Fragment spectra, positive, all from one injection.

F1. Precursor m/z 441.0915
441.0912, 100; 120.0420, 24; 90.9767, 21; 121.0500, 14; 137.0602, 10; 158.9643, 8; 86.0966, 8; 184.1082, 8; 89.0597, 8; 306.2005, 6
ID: Fragments with one fitting formula: 137.0602 C8H9O2+, 89.0597 C4H9O2+, 86.0966 C5H12N+. Possible markers: 89.0597 (polyethylene glycol unit), 86.0966 (leucine or isoleucine immonium). No confident formula. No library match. RT 217 s.

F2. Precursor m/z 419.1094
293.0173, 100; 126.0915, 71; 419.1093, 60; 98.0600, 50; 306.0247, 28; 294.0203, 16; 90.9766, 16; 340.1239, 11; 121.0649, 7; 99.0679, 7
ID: Ranked ion formulas (unconfirmed): C20H23N2O4S2+ (86% of fragment height); C19H19N2O9+ (82% of fragment height). Top candidate: [M+H]+ of C20H22N2O4S2. Assuming C20H23N2O4S2+: fragments: 306.0247 C14H12NO3S2+, 126.0915 C7H12NO+, 121.0649 C8H9O+, 98.0600 C5H8NO+. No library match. RT 218 s.

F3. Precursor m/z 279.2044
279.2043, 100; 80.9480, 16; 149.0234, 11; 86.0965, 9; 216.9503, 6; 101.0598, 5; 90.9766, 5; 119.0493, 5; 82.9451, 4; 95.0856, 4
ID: The ion is C14H28N2NaO2+. This ion alone may not settle the call. RT 220 s.

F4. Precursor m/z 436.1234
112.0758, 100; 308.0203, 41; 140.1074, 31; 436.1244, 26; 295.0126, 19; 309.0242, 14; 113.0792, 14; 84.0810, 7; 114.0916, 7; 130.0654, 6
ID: Fragments with one fitting formula: 140.1074 C8H14NO+, 130.0654 C9H8N+, 114.0916 C6H12NO+, 112.0758 C6H10NO+, 84.0810 C5H10N+. No confident formula. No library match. RT 223 s.

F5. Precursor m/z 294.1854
294.1853, 100 "C20H24NO+ precursor"; 167.0857, 80 "C13H11+"; 90.9766, 24; 158.9641, 11; 168.0889, 10; 80.9480, 4; 171.1383, 3; 157.0493, 2; 226.9516, 2; 123.0805, 2
ID: The ion is C20H24NO+. This scan alone may not settle the call. Estimated probability 0.95. RT 226 s.

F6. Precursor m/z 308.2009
308.2007, 100 "C21H26NO+ precursor"; 167.0856, 29 "C13H11+ (piece *C(c1ccccc1)c1ccccc1)"; 168.0888, 4; 126.1279, 4 "C8H16N+ (piece *C1CC2CCC(C1)N2C)"; 86.0963, 2 "C5H12N+"; 83.0856, 1 "C6H11+"; 140.1071, 1 "C8H14NO+ (piece *OC1CC2CCC(C1)N2C)"; 93.0697, 1 "C7H9+"; 101.0601, 1; 133.1531, 1
ID: Likely benztropine, CN1C2CCC1CC(OC(c1ccccc1)c1ccccc1)C2 (C21H25NO, [M+H]+). Likely class: Benzene and substituted derivatives. Estimated probability 0.84. RT 229 s.
Structure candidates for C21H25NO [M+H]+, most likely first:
  benztropine, CN1C2CCC1CC(OC(c1ccccc1)c1ccccc1)C2 (0.84)
  other (0.16)

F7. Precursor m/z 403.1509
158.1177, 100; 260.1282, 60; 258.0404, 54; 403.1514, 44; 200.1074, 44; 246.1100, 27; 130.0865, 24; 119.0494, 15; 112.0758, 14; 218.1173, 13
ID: Fragments with one fitting formula: 158.1177 C8H16NO2+, 130.0865 C6H12NO2+, 112.0758 C6H10NO+. Ranked ion formulas (unconfirmed): C20H23N2O7+ (72% of fragment height). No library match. RT 229 s.

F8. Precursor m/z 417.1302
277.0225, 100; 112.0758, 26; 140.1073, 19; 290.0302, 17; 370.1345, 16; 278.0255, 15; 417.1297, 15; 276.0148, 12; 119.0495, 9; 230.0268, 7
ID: Ranked ion formulas (unconfirmed): C21H25N2O3S2+ (78% of fragment height). Top candidate: [M+H]+ of C21H24N2O3S2. Assuming C21H25N2O3S2+: assigned ions: 290.0302 C14H12NO2S2+, 276.0148 C13H10NO2S2+, 230.0268 C12H8NO2S+, 140.1073 C8H14NO+, 119.0495 C8H7O+, 112.0758 C6H10NO+. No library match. RT 230 s.

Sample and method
Species: Homo sapiens
MS platform: Q Exactive
Study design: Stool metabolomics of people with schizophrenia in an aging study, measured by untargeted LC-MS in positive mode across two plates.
Clinical group: schizophrenia
Method: positive mode, Q Exactive
Material: stool
Project: Schizophrenia and aging study
